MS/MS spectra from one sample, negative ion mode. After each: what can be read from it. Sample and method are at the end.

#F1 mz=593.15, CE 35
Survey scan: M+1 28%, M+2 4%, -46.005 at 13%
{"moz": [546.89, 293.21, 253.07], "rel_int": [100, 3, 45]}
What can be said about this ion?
Best ion formula, uncertain: C27H29O15-. It comes off at 2406 s.

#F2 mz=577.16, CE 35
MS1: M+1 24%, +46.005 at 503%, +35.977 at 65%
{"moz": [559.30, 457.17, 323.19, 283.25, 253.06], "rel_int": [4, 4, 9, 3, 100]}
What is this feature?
Best ion formula, uncertain: C27H29O14-. It comes off at 2431 s.
Possible structures for C27H30O14 [M-H]- (probability): Chrysin 7-O-beta-gentiobioside, O=c1cc(-c2ccccc2)oc2cc(OC3OC(COC4OC(CO)C(O)C(O)C4O)C(O)C(O)C3O)cc(O)c12 0.30 | not listed 0.70

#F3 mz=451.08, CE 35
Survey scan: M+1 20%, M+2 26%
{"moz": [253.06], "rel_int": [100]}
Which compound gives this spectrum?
Best ion formula, uncertain: C21H20ClO9-. Another ion of the same compound would help confirm this. It comes off at 2462 s.

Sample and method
Listed for the study as a whole: food metagenome, blank sample
Mass spectrometer: LTQ-FT (Thermo Fisher Scientific)
This injection: food: Tofu; organism: food metagenome
Project: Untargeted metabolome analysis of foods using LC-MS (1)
